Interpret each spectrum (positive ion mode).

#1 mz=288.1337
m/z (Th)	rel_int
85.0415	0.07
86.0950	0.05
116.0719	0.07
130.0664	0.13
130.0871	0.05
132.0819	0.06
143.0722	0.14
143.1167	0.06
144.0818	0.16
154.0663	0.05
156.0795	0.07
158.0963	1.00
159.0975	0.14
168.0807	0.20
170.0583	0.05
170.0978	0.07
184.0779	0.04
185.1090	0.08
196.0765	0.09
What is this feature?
Formula candidates: C15H18N3O3+ (32% of fragment height). Small ions: 158.0963 C11H12N+, 130.0871 C6H12NO2+. Eluted at 1.8 min.

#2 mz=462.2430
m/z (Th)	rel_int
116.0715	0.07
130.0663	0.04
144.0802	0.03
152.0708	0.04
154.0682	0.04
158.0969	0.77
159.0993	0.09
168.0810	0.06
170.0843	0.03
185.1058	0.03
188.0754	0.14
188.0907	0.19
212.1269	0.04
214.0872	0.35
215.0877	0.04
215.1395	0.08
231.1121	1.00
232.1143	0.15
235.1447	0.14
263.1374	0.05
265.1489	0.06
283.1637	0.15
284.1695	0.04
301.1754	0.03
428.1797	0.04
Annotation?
Small ions: 158.0969 C11H12N+, 116.0715 C5H10NO2+. Eluted at 1.9 min.

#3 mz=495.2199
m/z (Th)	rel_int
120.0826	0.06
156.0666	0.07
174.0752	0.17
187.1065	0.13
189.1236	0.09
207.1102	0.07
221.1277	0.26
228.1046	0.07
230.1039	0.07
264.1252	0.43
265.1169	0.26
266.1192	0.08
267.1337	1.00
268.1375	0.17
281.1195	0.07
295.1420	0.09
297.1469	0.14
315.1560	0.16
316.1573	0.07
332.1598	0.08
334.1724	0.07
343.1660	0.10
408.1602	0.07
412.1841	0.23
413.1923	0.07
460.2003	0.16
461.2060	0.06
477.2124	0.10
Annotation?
Mass differences fit C6H12O6 to 315.1560. Eluted at 2.6 min.

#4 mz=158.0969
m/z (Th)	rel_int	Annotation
115.0551	0.13	C9H7+ (C2H5N lost)
116.0605	0.06
117.0581	0.11	C8H7N+•
128.0505	0.04	C9H6N+ (C2H6 lost)
130.0651	0.09	C9H8N+ (C2H4 lost)
142.0665	0.19
143.0734	1.00	C10H9N+•
144.0777	0.10
156.0803	0.07
158.0965	0.17	precursor
What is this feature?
Likely formula C11H11N ([M+H]+, ion C11H12N+). (p = 0.79). Eluted at 2.6 min.

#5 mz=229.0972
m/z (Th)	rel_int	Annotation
115.0544	0.07	C9H7+
142.0671	0.06
143.0735	0.05
158.0956	0.11
168.0708	0.04
183.0921	1.00	C12H11N2+ (CH2O2 lost)
184.0961	0.13
229.0982	0.08	precursor
Which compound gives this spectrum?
Likely CC1=NC(C(=O)O)Cc2c1[nH]c1ccccc21 (C13H12N2O2, [M+H]+). (p = 0.71). Eluted at 2.8 min.
Candidates for C13H12N2O2 [M+H]+, with the chance of each: CC1=NC(C(=O)O)Cc2c1[nH]c1ccccc21 71%; not listed 29%

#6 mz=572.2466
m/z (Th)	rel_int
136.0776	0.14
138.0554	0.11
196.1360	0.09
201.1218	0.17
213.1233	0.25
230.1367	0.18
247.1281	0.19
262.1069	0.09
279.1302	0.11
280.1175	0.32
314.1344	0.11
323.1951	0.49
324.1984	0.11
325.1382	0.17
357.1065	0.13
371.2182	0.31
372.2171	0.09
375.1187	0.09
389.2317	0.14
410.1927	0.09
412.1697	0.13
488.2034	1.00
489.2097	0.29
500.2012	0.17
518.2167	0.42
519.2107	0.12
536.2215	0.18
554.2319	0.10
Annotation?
Mass differences fit 3 H2O to 518.2167. Small ions: 138.0554 C7H8NO2+. Eluted at 2.9 min.

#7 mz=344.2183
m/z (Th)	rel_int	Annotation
70.0677	0.21
72.0813	0.05	C4H10N+
116.0724	0.04
130.0857	0.09	C6H12NO2+
148.0974	0.56	C6H14NO3+
149.0990	0.04
158.0807	0.14	C7H12NO3+
169.1339	0.08	C9H17N2O+
188.0702	0.04	C11H10NO2+
197.1285	0.05	C10H17N2O2+
199.1097	0.04
227.1372	0.09
245.1498	1.00	C11H21N2O4+ (C5H9NO lost)
246.1533	0.09
What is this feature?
Likely formula C16H29N3O5 ([M+H]+, ion C16H30N3O5+). This scan alone may not settle the call. (p = 0.86). Eluted at 3.0 min.

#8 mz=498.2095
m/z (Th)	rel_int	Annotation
120.0811	0.17	C8H10N+
143.0812	0.21	C6H11N2O2+
166.0865	0.28	C9H12NO2+
171.0779	0.26
186.0782	0.06
195.0793	0.06
203.1186	0.32	C12H15N2O+
204.0866	0.36	C8H14NO5+
204.1166	0.05
205.0607	0.11	C10H9N2O3+
205.0911	0.06
207.0758	0.06	C10H11N2O3+
213.0860	0.05
223.0683	0.07
223.1084	0.17	C11H15N2O3+
249.1224	1.00
250.1246	0.16
267.1385	0.06	C18H19O2+
301.1190	0.16	C16H17N2O4+
331.1273	0.05
336.1555	0.26	C16H22N3O5+
337.1548	0.06	C20H21N2O3+
378.1644	0.05
388.1516	0.18	C19H22N3O6+
402.1665	0.09	C20H24N3O6+ (C2H8O4 lost)
414.1664	0.09	C21H24N3O6+ (CH8O4 lost)
462.1855	0.11
480.1945	0.17
Which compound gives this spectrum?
Tentative composition C22H32N3O10+. (p = 0.55). Eluted at 3.1 min.

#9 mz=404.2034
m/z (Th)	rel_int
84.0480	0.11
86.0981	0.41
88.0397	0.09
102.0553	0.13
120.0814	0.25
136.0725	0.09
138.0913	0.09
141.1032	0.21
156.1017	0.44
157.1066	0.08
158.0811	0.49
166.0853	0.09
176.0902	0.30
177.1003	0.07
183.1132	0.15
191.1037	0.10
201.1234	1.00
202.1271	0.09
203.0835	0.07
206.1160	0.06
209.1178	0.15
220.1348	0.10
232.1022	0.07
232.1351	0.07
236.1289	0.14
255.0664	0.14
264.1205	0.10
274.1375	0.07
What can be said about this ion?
Mass differences fit C8H13NO5 to 201.1234. Small ions: 141.1032 C7H13N2O+, 120.0814 C8H10N+, 102.0553 C4H8NO2+, 88.0397 C3H6NO2+. Eluted at 3.4 min.

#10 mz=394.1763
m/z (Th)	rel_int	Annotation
85.0404	0.08	C3H5N2O+
86.0981	0.17
120.0811	0.23	C8H10N+
136.0762	0.10	C8H10NO+
143.0745	0.21
144.0811	0.11	C10H10N+
156.0828	0.15
158.0962	1.00	C11H12N+
159.0994	0.14
166.0855	0.17
168.0811	0.16	C12H10N+
170.0581	0.07
170.0963	0.14	C12H12N+
172.0598	0.09	C7H10NO4+
175.0889	0.15
184.0777	0.07
185.1072	0.16	C12H13N2+
200.0709	0.19	C12H10NO2+
216.1039	0.14
221.0905	0.08
230.1358	0.18
231.1424	0.10
235.1116	0.15	C17H15O+
242.0821	0.07	C14H12NO3+
246.0735	0.19
257.1295	0.07	C15H17N2O2+
281.1115	0.20
333.1366	0.11	C21H19NO3+•
Identity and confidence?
Likely formula C22H23N3O4 ([M+H]+, ion C22H24N3O4+). (p = 0.72). Eluted at 3.6 min.

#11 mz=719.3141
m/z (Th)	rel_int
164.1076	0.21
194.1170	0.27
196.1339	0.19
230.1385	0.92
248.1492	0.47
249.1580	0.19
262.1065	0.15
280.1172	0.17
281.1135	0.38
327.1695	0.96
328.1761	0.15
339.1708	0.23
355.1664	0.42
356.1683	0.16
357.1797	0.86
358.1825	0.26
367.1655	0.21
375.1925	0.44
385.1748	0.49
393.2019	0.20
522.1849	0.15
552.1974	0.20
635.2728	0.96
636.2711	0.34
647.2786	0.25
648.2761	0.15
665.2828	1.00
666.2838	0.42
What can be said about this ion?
Formula candidates: C34H47N4O13+ (91% of fragment height). Mass differences fit 3 H2O to 665.2828. Small ions: 164.1076 C10H14NO+. Eluted at 3.7 min.

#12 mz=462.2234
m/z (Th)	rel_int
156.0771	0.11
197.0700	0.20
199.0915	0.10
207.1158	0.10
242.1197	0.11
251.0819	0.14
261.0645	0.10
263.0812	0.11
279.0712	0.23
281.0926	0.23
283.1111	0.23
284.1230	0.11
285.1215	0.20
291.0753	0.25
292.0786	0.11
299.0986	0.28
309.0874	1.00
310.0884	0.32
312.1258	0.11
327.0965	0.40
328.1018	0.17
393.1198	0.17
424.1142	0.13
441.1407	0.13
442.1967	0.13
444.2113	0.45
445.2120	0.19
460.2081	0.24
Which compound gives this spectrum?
Small ions: 156.0771 C6H10N3O2+. Eluted at 4.0 min.

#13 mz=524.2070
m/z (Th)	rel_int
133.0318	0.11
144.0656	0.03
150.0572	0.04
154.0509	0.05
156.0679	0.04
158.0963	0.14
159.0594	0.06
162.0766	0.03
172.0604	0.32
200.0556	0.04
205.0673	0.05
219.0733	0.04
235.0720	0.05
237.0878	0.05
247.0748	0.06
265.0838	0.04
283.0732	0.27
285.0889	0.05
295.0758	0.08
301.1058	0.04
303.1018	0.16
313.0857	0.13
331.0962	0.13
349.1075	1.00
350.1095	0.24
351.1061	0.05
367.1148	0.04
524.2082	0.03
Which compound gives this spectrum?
Small ions: 158.0963 C11H12N+, 154.0509 C7H8NO3+. Eluted at 4.0 min.

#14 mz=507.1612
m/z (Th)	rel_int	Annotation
120.0801	0.05	C8H10N+
207.0798	0.05	C15H11O+
228.0910	0.03
235.0873	0.05	C15H11N2O+
255.0787	0.09
263.0824	0.04
264.0867	0.05	C13H14NO5+
264.1232	0.30	C14H18NO4+
265.1273	0.05
281.0927	0.12	C16H13N2O3+
282.1325	0.08
291.0764	0.17
297.0918	0.05	C21H13O2+
299.1036	0.13	C16H15N2O4+
301.1176	0.03
309.0858	0.46	C14H15NO7+•
310.0945	0.12	C17H14N2O4+•
327.0472	0.04
327.0977	1.00	C17H15N2O5+
328.1018	0.13
329.1002	0.04
345.1081	0.30	C17H17N2O6+
346.1100	0.09
349.1396	0.03
412.1831	0.03
466.2158	0.03
492.2345	0.11
505.2126	0.04
Which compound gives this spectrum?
Tentative composition C23H27N2O11+. (p = 0.55). Eluted at 4.1 min.

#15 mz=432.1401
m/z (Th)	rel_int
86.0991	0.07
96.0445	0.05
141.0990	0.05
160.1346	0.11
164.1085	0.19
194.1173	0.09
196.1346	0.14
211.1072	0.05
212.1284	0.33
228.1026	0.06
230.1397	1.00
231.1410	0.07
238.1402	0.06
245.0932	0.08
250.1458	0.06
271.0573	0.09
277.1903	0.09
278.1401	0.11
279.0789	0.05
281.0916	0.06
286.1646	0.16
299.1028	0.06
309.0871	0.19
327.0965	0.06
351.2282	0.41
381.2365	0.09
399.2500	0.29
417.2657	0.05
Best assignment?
The ion is C20H22N3O8+. This scan alone may not settle the call. Eluted at 4.1 min.

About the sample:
Source given for the study: food metagenome
MS platform: maXis
Study design: A broad survey of food and beverage samples (plant, animal, fungal, complex foods and drinks) profiled by untargeted LC-MS/MS after a standard ethanol extraction. The design is a reference catalogue of many food types rather than a controlled intervention.
Run details: method: C18 reverse phase UHPLC, ESI positive, Bruker maXis impact HD; food category: food_source_plant; material: Miso_fermented_soybean_paste; extract: ethanol-water (19:1); setting: solid material, frozen
Data set: GFOP - Food - Beverage - Data set 1
Tags: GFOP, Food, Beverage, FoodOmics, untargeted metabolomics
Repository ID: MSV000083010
